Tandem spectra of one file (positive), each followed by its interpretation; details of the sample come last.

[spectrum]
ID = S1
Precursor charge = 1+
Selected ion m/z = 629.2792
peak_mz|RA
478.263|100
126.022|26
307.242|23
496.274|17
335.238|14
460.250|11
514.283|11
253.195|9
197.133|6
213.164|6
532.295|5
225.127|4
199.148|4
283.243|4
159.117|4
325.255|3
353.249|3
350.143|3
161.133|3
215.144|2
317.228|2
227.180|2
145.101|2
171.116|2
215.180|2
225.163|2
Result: Ion C26H49N2O11S2+, likely [M+NH4]+ of C26H45NO11S2; structure open. tR 149 s.

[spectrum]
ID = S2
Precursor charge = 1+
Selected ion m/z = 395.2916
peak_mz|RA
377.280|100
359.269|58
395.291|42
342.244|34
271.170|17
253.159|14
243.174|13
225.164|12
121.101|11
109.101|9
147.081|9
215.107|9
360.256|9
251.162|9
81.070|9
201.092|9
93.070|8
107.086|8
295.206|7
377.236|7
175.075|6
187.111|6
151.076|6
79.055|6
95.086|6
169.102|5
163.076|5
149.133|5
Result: Ion C22H39N2O4+, likely [M+H]+ of C22H38N2O4; structure open. Estimated probability 0.90. tR 152 s.
Peak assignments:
- 79.055 C6H7+
- 81.070 C6H9+
- 93.070 C7H9+
- 95.086 C7H11+
- 107.086 C8H11+
- 109.101 C8H13+
- 121.101 C9H13+
- 147.081 C10H11O+
- 149.133 C11H17+
- 151.076 C9H11O2+
- 163.076 C10H11O2+
- 169.102 C13H13+
- 175.075 C11H11O2+
- 187.111 C13H15O+
- 201.092 C13H13O2+
- 215.107 C14H15O2+
- 295.206 C21H27O+
- 342.244 C22H32NO2+
- 359.269 C22H35N2O2+
- 377.280 C22H37N2O3+
- 395.291 C22H39N2O4+ (precursor)

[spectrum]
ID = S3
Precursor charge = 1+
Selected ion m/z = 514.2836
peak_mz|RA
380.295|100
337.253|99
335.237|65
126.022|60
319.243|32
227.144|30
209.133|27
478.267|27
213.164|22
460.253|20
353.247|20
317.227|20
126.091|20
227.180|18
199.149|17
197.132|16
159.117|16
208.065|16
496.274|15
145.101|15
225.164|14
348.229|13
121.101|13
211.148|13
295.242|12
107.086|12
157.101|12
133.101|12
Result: Composition C26H44NO7S+; not identified further. Likely class: Steroids and steroid derivatives. Estimated probability 0.93. tR 152 s.
Peak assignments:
- 107.086 C8H11+
- 121.101 C9H13+
- 126.022 C2H8NO3S+
- 126.091 C7H12NO+
- 133.101 C10H13+
- 145.101 C11H13+
- 157.101 C12H13+
- 159.117 C12H15+
- 197.132 C15H17+
- 199.149 C15H19+
- 208.065 C7H14NO4S+
- 209.133 C16H17+
- 211.148 C16H19+
- 213.164 C16H21+
- 225.164 C17H21+
- 227.180 C17H23+
- 295.242 C22H31+
- 317.227 C24H29+
- 319.243 C24H31+
- 335.237 C24H31O+
- 337.253 C24H33O+
- 348.229 C21H32O4+•
- 353.247 C24H33O2+
- 460.253 C26H38NO4S+
- 496.274 C26H42NO6S+

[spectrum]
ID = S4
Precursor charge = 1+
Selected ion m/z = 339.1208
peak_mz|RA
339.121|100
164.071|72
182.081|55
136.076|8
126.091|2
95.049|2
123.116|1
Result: Composition C18H20NaO5+; not identified further. This ion alone may not settle the call. Some main peaks are unassigned, so the spectrum may be mixed. tR 154 s.

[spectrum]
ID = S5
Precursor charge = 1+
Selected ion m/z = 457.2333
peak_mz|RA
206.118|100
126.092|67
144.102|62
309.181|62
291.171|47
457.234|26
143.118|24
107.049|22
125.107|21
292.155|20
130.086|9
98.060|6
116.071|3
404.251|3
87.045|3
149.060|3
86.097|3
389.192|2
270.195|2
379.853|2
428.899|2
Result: Ion formula probably C25H33N2O6+. Estimated probability 0.50. tR 156 s.
Peak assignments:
- 98.060 C5H8NO+
- 107.049 C7H7O+
- 125.107 C7H13N2+
- 126.092 C7H12NO+
- 130.086 C6H12NO2+
- 143.118 C7H15N2O+
- 144.102 C7H14NO2+
- 206.118 C12H16NO2+
- 291.171 C16H23N2O3+
- 292.155 C16H22NO4+
- 309.181 C16H25N2O4+
- 457.234 C25H33N2O6+ (precursor)
Candidates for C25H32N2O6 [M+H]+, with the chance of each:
- O=C(O)CCCN(CCCNC(=O)CCc1ccc(O)cc1)C(=O)CCc1ccc(O)cc1 (in silico), p=12%
- not listed, p=88%

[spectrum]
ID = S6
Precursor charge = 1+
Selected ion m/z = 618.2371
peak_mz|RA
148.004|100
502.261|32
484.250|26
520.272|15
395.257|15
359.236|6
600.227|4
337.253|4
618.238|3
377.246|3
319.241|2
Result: [M+Na]+ of C26H45NO10S2; a weak lead is 3-Sulfocholyltaurine, CC(CCC(=O)NCCS(=O)(=O)O)C1CCC2C3C(O)CC4CC(OS(=O)(=O)O)CCC4(C)C3CC(O)C12C or something close to it. Estimated probability 0.51. tR 156 s.
Peak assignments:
- 484.250 C25H40O7S+•
- 502.261 C25H42O8S+•
- 520.272 C26H43NNaO6S+
- 618.238 C26H45NNaO10S2+ (precursor)
Candidates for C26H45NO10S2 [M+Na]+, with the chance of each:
- 3-Sulfocholyltaurine, CC(CCC(=O)NCCS(=O)(=O)O)C1CCC2C3C(O)CC4CC(OS(=O)(=O)O)CCC4(C)C3CC(O)C12C, p=14%
- CC(CCC(=O)NCCS(=O)(=O)O)C1CCC2C3C(OS(=O)(=O)O)CC4CC(O)CCC4(C)C3CC(O)C12C, p=9%
- CC(CCC(=O)NCCS(=O)(=O)O)C1CCC2C3C(OS(=O)(=O)O)C(O)C4CC(O)CCC4(C)C3CCC12C, p=7%
- not listed, p=70%

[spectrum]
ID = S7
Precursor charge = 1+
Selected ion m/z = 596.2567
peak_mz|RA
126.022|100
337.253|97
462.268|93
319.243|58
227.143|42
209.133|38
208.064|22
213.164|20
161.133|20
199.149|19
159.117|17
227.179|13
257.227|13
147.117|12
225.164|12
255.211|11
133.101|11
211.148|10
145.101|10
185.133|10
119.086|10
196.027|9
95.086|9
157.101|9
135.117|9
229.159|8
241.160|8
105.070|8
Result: [M+H]+ of C26H45NO10S2; a weak lead is 3-Sulfocholyltaurine, CC(CCC(=O)NCCS(=O)(=O)O)C1CCC2C3C(O)CC4CC(OS(=O)(=O)O)CCC4(C)C3CC(O)C12C or something close to it. Likely class: Steroids and steroid derivatives. Estimated probability 0.52. tR 157 s.
Peak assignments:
- 95.086 C7H11+
- 105.070 C8H9+
- 119.086 C9H11+
- 126.022 C2H8NO3S+
- 133.101 C10H13+
- 135.117 C10H15+
- 145.101 C11H13+
- 147.117 C11H15+
- 157.101 C12H13+
- 159.117 C12H15+
- 161.133 C12H17+
- 185.133 C14H17+
- 196.027 C5H10NO5S+
- 199.149 C15H19+
- 208.064 C7H14NO4S+
- 209.133 C16H17+
- 211.148 C16H19+
- 213.164 C16H21+
- 225.164 C17H21+
- 227.143 C16H19O+
- 229.159 C16H21O+
- 241.160 C17H21O+
- 255.211 C19H27+
- 257.227 C19H29+
- 319.243 C24H31+
- 337.253 C24H33O+
Candidates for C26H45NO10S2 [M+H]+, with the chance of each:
- 3-Sulfocholyltaurine, CC(CCC(=O)NCCS(=O)(=O)O)C1CCC2C3C(O)CC4CC(OS(=O)(=O)O)CCC4(C)C3CC(O)C12C, p=40%
- CC(CCC(=O)NCCS(=O)(=O)O)C1CCC2C3C(OS(=O)(=O)O)CC4CC(O)CCC4(C)C3CC(O)C12C, p=13%
- CC(CCC(=O)NCCS(=O)(=O)O)C1CCC2C3C(OS(=O)(=O)O)C(O)C4CC(O)CCC4(C)C3CCC12C, p=6%
- not listed, p=41%

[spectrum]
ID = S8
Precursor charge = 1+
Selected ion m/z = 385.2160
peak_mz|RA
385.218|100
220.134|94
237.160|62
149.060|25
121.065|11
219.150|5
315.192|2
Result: Ranked ion formulas (unconfirmed): C19H33N2O4S+ (score 0.84, explains 90%). The first would be C19H32N2O4S as [M+H]+. Assuming C19H33N2O4S+: peaks explained: 237.160 C13H21N2O2+, 220.134 C13H18NO2+, 219.150 C13H19N2O+, 149.060 C9H9O2+, 121.065 C8H9O+. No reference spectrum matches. tR 165 s.

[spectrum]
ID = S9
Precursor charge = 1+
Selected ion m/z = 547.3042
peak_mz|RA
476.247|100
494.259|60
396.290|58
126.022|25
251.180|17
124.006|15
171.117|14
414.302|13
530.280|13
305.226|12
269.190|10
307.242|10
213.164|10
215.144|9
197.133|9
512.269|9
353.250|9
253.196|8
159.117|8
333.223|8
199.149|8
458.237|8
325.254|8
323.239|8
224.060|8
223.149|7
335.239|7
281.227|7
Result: Fragments with one fitting formula: 171.117 C13H15+, 159.117 C12H15+. No confident formula. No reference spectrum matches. tR 175 s.

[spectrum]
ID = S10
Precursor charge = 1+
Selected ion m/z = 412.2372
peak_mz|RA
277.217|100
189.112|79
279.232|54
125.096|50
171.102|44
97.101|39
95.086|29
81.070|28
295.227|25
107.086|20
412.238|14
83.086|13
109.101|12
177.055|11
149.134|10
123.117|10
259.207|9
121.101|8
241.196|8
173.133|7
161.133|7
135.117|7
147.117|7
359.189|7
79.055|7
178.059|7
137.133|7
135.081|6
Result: Ion formula probably C18H38NO7S+. Estimated probability 0.72. tR 176 s.
Peak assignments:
- 79.055 C6H7+
- 81.070 C6H9+
- 83.086 C6H11+
- 95.086 C7H11+
- 97.101 C7H13+
- 107.086 C8H11+
- 109.101 C8H13+
- 121.101 C9H13+
- 123.117 C9H15+
- 125.096 C8H13O+
- 135.081 C9H11O+
- 135.117 C10H15+
- 137.133 C10H17+
- 147.117 C11H15+
- 149.134 C11H17+
- 161.133 C12H17+
- 171.102 C9H15O3+
- 173.133 C13H17+
- 177.055 C10H9O3+
- 189.112 C9H17O4+
- 359.189 C18H31O5S+
- 412.238 C18H38NO7S+ (precursor)

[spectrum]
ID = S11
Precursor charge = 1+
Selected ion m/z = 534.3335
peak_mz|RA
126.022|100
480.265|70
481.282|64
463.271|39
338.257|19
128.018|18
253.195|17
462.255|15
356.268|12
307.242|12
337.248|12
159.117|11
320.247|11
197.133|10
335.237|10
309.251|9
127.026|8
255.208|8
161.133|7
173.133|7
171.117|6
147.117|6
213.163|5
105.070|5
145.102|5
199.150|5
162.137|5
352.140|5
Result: Fragments with one fitting formula: 173.133 C13H17+, 171.117 C13H15+, 161.133 C12H17+, 159.117 C12H15+, 147.117 C11H15+, 145.102 C11H13+, 105.070 C8H9+. No confident formula. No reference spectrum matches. tR 178 s.

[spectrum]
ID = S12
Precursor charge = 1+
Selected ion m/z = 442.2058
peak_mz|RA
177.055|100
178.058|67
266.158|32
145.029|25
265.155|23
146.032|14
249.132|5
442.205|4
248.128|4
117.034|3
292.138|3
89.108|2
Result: Likely Diferuloyl putrescine, COc1cc(C=CC(=O)NCCCCNC(=O)C=Cc2ccc(O)c(OC)c2)ccc1O (C24H28N2O6, [M+H]+). Likely class: Cinnamic acids and derivatives. What was isolated is the M+1 isotope of that ion. Estimated probability 0.78. tR 180 s.

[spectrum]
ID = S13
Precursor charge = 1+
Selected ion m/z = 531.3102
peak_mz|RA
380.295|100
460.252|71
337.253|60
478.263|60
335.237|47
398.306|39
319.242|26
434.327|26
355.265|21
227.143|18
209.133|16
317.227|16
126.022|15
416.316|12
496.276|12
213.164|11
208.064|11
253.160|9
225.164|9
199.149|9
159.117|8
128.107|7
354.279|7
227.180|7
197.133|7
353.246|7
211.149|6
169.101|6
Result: Ion formula probably C26H47N2O7S+. This ion alone may not settle the call. Estimated probability 0.90. tR 196 s.
Peak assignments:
- 126.022 C2H8NO3S+
- 128.107 C7H14NO+
- 159.117 C12H15+
- 169.101 C13H13+
- 197.133 C15H17+
- 199.149 C15H19+
- 208.064 C7H14NO4S+
- 211.149 C16H19+
- 213.164 C16H21+
- 225.164 C17H21+
- 227.143 C16H19O+
- 227.180 C17H23+
- 253.160 C18H21O+
- 353.246 C16H37N2O4S+
- 354.279 C24H36NO+
- 355.265 C24H35O2+
- 434.327 C26H44NO4+
- 460.252 C26H38NO4S+
- 478.263 C26H40NO5S+

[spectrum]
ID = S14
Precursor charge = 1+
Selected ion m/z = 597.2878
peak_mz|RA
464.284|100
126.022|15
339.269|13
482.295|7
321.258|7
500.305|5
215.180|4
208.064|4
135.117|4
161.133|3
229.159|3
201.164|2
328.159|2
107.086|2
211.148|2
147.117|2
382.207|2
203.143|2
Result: Composition C26H49N2O9S2+; not identified further. tR 196 s.

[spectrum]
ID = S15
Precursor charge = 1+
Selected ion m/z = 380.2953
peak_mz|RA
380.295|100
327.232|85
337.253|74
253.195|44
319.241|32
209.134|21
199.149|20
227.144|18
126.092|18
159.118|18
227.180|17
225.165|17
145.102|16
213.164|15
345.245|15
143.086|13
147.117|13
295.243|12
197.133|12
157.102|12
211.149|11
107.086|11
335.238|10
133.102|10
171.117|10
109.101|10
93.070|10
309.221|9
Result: Neutral losses: C2H7N to 335.238. Fragments with one fitting formula: 171.117 C13H15+, 159.118 C12H15+, 157.102 C12H13+, 147.117 C11H15+, 145.102 C11H13+, 143.086 C11H11+, 133.102 C10H13+, 126.092 C7H12NO+, 109.101 C8H13+, 107.086 C8H11+, 93.070 C7H9+. No confident formula. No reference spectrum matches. tR 197 s.

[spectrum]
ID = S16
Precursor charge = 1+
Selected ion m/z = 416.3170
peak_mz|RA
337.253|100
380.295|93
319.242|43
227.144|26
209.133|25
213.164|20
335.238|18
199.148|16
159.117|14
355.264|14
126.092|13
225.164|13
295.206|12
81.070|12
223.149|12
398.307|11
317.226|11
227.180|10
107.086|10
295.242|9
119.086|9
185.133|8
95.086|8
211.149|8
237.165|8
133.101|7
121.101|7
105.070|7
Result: Likely CC(CCC(=O)OCCN)C1CCC2C3C(O)CC4CC(O)CCC4(C)C3CC(O)C12C (C26H45NO5, [M+H-2H2O]+). Estimated probability 0.72. tR 197 s.
Peak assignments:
- 81.070 C6H9+
- 95.086 C7H11+
- 105.070 C8H9+
- 107.086 C8H11+
- 119.086 C9H11+
- 121.101 C9H13+
- 126.092 C7H12NO+
- 133.101 C10H13+
- 159.117 C12H15+
- 185.133 C14H17+
- 199.148 C15H19+
- 209.133 C16H17+
- 211.149 C16H19+
- 213.164 C16H21+
- 223.149 C17H19+
- 225.164 C17H21+
- 227.144 C16H19O+
- 227.180 C17H23+
- 295.242 C22H31+
- 317.226 C24H29+
- 319.242 C24H31+
- 335.238 C24H31O+
- 337.253 C24H33O+
- 355.264 C24H35O2+
- 380.295 C26H38NO+
- 398.307 C26H40NO2+
Candidates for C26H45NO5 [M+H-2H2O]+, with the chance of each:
- CC(CCC(=O)OCCN)C1CCC2C3C(O)CC4CC(O)CCC4(C)C3CC(O)C12C, p=72%
- not listed, p=28%

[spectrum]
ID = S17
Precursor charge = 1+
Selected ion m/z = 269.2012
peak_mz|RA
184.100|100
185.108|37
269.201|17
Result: [M+H]+ of C18H24N2; best candidate, uncertain: 6PPD, CC(C)CC(C)Nc1ccc(Nc2ccccc2)cc1. Likely class: Organonitrogen compounds. Estimated probability 0.65. tR 221 s.
Peak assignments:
- 184.100 C12H12N2+•
- 185.108 C12H13N2+
- 269.201 C18H25N2+ (precursor)
Candidates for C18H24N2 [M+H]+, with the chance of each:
- 6PPD, CC(C)CC(C)Nc1ccc(Nc2ccccc2)cc1, p=65%
- not listed, p=35%

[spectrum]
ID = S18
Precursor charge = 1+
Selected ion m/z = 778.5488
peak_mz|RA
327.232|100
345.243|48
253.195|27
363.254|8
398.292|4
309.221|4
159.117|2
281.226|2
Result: Ion formula probably C44H76NO10+. This ion alone may not settle the call. Estimated probability 0.59. tR 229 s.
Peak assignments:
- 253.195 C19H25+
- 309.221 C22H29O+
- 327.232 C22H31O2+
- 345.243 C22H33O3+
- 363.254 C22H35O4+
- 398.292 C22H40NO5+

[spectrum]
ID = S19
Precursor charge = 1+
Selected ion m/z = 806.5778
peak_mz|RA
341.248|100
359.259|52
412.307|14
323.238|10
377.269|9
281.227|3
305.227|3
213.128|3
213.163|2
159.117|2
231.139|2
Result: [2M+NH4]+ of C23H38O5; probably Norcholic acid, CC(CC(=O)O)C1CCC2C3C(O)CC4CC(O)CCC4(C)C3CC(O)C12C or a near isomer. This ion alone may not settle the call. Estimated probability 0.84. tR 234 s.
Peak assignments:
- 323.238 C23H31O+
- 341.248 C23H33O2+
- 359.259 C23H35O3+
- 377.269 C23H37O4+
- 412.307 C23H42NO5+

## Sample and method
Source: Mus musculus
MS platform: Q Exactive
Method: LC-MS/MS positive mode, Q Exactive, C18
Extract: 50% methanol in water
Material: feces
Study: Sex differences in HCC mouse fecal
Tags: bile acids, cholestasis, sex differences, fecal
